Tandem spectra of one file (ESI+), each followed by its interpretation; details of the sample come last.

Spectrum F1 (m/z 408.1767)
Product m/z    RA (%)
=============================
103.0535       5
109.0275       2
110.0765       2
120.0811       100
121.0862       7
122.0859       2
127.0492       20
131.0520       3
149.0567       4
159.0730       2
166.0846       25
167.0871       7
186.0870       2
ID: Fragments: 166.0846 C9H12NO2+, 120.0811 C8H10N+. Ion C19H26N3O7+, likely [M+H]+ of C19H25N3O7; structure open. Elutes at 70 s.

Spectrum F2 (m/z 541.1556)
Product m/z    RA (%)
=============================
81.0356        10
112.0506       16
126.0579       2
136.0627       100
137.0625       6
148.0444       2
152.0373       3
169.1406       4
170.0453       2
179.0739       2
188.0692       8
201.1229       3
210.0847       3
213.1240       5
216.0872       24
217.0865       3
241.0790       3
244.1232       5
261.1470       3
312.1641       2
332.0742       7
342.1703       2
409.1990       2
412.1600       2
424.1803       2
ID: Tentatively dApdC, Nc1ccn(C2CC(O)C(COP(=O)(O)OC3CC(n4cnc5c(N)ncnc54)OC3CO)O2)c(=O)n1 or a related isomer (C19H25N8O9P, [M+H]+). Elutes at 143 s.
Chance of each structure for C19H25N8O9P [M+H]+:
- dCpdA, N=c1ccn(C2CC(OP(=O)(O)OCC3OC(n4cnc5c(N)ncnc54)CC3O)C(CO)O2)c(O)n1: 0.18
- dApdC, Nc1ccn(C2CC(O)C(COP(=O)(O)OC3CC(n4cnc5c(N)ncnc54)OC3CO)O2)c(=O)n1: 0.04
- other: 0.78

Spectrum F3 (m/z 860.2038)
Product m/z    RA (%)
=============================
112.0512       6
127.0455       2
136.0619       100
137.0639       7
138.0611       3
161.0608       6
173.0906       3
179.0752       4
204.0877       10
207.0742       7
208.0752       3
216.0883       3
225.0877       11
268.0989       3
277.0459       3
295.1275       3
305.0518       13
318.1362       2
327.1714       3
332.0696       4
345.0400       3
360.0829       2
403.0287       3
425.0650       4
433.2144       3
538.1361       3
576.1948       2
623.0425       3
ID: Ion C30H40N9O17P2+, likely [M+H]+ of C30H39N9O17P2; structure open. A better scan would help confirm this. Elutes at 162 s.
Chance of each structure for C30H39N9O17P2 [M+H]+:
- Cc1cn(C2CC(O)C(COP(=O)(O)OC3CC(n4cc(C)c(=O)[nH]c4=O)OC3COP(=O)(O)OC3CC(n4cnc5c(N)ncnc54)OC3CO)O2)c(=O)[nH]c1=O: 0.22
- Cc1cn(C2CC(O)C(COP(=O)(O)OC3CC(n4cnc5c(N)ncnc54)OC3COP(=O)(O)OC3CC(n4cc(C)c(=O)[nH]c4=O)OC3CO)O2)c(=O)[nH]c1=O: 0.07
- Cc1cn(C2CC(OP(=O)(O)OCC3OC(n4cc(C)c(=O)[nH]c4=O)CC3OP(=O)(O)OCC3OC(n4cnc5c(N)ncnc54)CC3O)C(CO)O2)c(=O)[nH]c1=O: 0.06
- Cc1cn(C2CC(O)C(COP(=O)(O)OC3CC(n4cnc5cnc(N)nc54)OC3COP(=O)(O)OC3CC(n4cc(C)c(=O)[nH]c4=O)OC3CO)O2)c(=O)[nH]c1=O: 0.05
- other: 0.60

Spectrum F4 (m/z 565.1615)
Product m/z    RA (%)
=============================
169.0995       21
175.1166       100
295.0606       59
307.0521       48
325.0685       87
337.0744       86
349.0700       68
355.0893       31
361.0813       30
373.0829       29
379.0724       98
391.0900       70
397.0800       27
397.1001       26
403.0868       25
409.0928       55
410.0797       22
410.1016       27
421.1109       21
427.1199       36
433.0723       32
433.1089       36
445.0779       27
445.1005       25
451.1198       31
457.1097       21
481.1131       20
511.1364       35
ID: Tentative composition C26H29O14+. A better scan would help confirm this. Elutes at 200 s.
Chance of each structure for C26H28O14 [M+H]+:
- Isoschaftoside, O=c1cc(-c2ccc(O)cc2)oc2c(C3OC(CO)C(O)C(O)C3O)c(O)c(C3OCC(O)C(O)C3O)c(O)c12: 0.14
- Schaftoside, O=c1cc(-c2ccc(O)cc2)oc2c(C3OCC(O)C(O)C3O)c(O)c(C3OC(CO)C(O)C(O)C3O)c(O)c12: 0.12
- other: 0.74

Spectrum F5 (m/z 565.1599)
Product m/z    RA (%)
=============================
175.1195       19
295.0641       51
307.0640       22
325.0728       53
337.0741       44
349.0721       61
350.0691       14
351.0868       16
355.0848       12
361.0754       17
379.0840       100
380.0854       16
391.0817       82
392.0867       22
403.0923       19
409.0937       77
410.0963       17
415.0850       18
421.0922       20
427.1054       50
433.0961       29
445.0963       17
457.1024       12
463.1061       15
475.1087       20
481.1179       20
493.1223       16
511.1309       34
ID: Precursor loses 3 H2O to 511.1309. [M+H]+ of C26H28O14; probably Isoschaftoside, O=c1cc(-c2ccc(O)cc2)oc2c(C3OC(CO)C(O)C(O)C3O)c(O)c(C3OCC(O)C(O)C3O)c(O)c12 or a near isomer. A better scan would help confirm this. Elutes at 204 s.
Chance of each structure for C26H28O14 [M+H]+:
- Isoschaftoside, O=c1cc(-c2ccc(O)cc2)oc2c(C3OC(CO)C(O)C(O)C3O)c(O)c(C3OCC(O)C(O)C3O)c(O)c12: 0.26
- Schaftoside, O=c1cc(-c2ccc(O)cc2)oc2c(C3OCC(O)C(O)C3O)c(O)c(C3OC(CO)C(O)C(O)C3O)c(O)c12: 0.22
- Apigenin 6-C-glucoside 8-C-arabinoside, O=c1cc(-c2ccc(O)cc2)oc2c(C3OC(CO)C(O)C3O)c(O)c(C3OC(CO)C(O)C(O)C3O)c(O)c12: 0.03
- other: 0.49

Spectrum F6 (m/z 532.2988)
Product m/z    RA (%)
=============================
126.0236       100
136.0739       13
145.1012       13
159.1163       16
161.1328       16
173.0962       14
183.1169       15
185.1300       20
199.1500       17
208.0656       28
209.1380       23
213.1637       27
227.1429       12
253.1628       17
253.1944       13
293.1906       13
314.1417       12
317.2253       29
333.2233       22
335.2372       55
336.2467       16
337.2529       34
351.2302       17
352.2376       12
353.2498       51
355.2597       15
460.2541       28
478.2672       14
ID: Precursor loses 3 H2O to 478.2672, C6H12O6 to 352.2376. Tentative composition C26H46NO8S+. Likely class: Steroids and steroid derivatives. Elutes at 226 s.
Chance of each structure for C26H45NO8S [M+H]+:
- CC(CCC(=O)NCCS(=O)(=O)O)C1CCC2(O)C3C(O)CC4CC(O)CC(O)C4(C)C3CCC12C: 0.07
- CC(CCC(=O)NCCS(=O)(=O)O)C1CCC2C3C(O)CC4C(O)C(O)CCC4(C)C3CC(O)C12C: 0.06
- other: 0.87

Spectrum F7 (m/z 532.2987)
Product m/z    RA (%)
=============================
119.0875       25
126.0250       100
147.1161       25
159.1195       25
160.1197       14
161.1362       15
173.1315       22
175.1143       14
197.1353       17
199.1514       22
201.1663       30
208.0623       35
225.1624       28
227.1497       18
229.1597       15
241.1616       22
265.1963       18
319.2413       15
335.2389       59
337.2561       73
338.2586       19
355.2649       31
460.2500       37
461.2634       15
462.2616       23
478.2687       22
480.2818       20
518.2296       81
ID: Precursor loses 3 H2O to 478.2687. Tentative composition C26H46NO8S+. Likely class: Steroids and steroid derivatives. Elutes at 240 s.

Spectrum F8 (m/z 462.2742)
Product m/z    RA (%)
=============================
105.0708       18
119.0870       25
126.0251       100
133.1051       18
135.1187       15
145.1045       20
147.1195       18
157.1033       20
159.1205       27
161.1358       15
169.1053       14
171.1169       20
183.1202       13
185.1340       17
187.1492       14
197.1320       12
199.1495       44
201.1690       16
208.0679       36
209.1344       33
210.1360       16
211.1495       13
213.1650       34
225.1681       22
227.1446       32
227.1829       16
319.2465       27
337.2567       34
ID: Tentative composition C26H40NO4S+. Elutes at 253 s.

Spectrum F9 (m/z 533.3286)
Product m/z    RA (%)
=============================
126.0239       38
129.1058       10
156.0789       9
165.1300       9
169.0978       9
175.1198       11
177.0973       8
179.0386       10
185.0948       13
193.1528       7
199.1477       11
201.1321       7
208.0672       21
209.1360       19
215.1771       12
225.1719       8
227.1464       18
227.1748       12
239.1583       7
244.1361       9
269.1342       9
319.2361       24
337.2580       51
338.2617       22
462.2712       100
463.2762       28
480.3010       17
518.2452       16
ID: Ion C26H49N2O7S+, likely [M+NH4]+ of C26H45NO7S; structure open. Elutes at 258 s.
Chance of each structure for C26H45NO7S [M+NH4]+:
- CC(CCC(=O)NCCS(=O)(=O)O)C1CCC2C3(O)CCC4CC(O)CCC4(C)C3CC(O)C12C: 0.05
- CC(CCC(=O)NCCS(=O)(=O)O)C1CCC2C3CC(O)C4CC(O)CCC4(C)C3CC(O)C12C: 0.04
- CC(CC(=O)NCCS(=O)(=O)O)CC1CCC2C3C(O)CC4CC(O)CCC4(C)C3CC(O)C12C: 0.04
- other: 0.87

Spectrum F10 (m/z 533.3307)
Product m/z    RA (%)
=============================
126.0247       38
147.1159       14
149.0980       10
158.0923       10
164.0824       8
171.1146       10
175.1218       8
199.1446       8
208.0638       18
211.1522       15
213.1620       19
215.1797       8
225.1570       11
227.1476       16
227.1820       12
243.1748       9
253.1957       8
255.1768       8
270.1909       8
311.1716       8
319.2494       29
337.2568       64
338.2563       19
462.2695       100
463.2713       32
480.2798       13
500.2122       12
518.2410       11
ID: [M+NH4]+ of C26H45NO7S; probably Taurocholic acid, CC(CCC(=O)NCCS(=O)(=O)O)C1CCC2C3C(O)CC4CC(O)CCC4(C)C3CC(O)C12C or a near isomer. Likely class: Steroids and steroid derivatives. Elutes at 259 s.

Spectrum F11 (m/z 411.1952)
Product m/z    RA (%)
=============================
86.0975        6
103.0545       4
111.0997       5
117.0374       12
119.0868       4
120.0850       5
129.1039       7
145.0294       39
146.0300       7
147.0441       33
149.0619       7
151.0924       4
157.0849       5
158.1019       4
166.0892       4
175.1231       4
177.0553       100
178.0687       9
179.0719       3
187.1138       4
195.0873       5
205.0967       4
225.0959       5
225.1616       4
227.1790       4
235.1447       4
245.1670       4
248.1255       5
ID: Tentatively COc1cc(C=CC(=O)NCCCCNC(=O)C=Cc2ccc(O)cc2)ccc1O (C23H26N2O5, [M+H]+). A better scan would help confirm this. Elutes at 260 s.
Chance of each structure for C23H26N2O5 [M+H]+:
- COc1cc(C=CC(=O)NCCCCNC(=O)C=Cc2ccc(O)cc2)ccc1O: 0.68
- other: 0.32

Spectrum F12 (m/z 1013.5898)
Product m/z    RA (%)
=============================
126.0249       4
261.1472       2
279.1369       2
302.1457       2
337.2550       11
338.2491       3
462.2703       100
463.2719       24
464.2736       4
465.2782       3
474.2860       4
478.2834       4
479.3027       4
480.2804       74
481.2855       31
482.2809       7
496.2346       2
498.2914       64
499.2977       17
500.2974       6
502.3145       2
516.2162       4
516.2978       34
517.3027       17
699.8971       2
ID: Tentative composition C52H89N2O13S2+. This ion alone may not settle the call. Elutes at 263 s.

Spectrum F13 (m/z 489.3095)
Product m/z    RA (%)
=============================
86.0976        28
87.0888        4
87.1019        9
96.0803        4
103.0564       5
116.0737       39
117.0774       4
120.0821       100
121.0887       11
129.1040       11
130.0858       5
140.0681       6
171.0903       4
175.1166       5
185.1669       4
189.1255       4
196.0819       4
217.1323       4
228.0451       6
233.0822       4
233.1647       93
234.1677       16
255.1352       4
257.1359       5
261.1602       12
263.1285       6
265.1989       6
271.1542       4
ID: Tentative composition C26H41N4O5+. A better scan would help confirm this. Elutes at 267 s.

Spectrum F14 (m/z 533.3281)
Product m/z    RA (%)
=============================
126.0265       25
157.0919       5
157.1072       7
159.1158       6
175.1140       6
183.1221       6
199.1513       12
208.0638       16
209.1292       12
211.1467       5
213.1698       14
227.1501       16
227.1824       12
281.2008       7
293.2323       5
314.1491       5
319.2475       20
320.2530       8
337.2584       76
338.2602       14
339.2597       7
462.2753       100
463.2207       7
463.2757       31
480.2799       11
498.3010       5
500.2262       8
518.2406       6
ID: Main product ions: 209.1292 C11H17N2O2+, 208.0638 C7H14NO4S+. Tentatively Taurocholic acid, CC(CCC(=O)NCCS(=O)(=O)O)C1CCC2C3C(O)CC4CC(O)CCC4(C)C3CC(O)C12C (C26H45NO7S, [M+NH4]+). Elutes at 270 s.
Chance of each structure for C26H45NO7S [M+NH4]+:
- Taurocholic acid, CC(CCC(=O)NCCS(=O)(=O)O)C1CCC2C3C(O)CC4CC(O)CCC4(C)C3CC(O)C12C: 0.69
- CC(CCC(=O)NCCS(=O)(=O)O)C1CCC2C3(O)CCC4CC(O)CCC4(C)C3CC(O)C12C: 0.09
- CC(CCC(=O)NCCS(=O)(=O)O)C1CCC2(O)C3C(O)CC4CC(O)CCC4(C)C3CCC12C: 0.03
- CC1CC(O)CC2CC(O)C3C(CC(O)C4(C)C(C(C)CCC(=O)NCCS(=O)(=O)O)CCC34)C12: 0.03
- other: 0.16

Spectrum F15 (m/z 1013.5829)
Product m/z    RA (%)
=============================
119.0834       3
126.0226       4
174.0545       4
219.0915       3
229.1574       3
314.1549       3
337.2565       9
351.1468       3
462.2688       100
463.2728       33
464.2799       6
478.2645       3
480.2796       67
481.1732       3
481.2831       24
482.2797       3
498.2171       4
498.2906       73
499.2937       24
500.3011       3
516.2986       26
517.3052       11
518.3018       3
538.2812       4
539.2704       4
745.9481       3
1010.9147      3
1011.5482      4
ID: Tentative composition C52H89N2O13S2+. This ion alone may not settle the call. Elutes at 270 s.

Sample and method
Species: Mus musculus
MS platform: maXis
Extract: methanol-water (7:3)
Method: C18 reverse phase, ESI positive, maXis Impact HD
Treatment: gavage of Tyrosocholic acid
Health: healthy
Material: ileum
Background: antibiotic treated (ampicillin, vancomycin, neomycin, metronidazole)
Dataset: Antibiotic Mice All Tissue
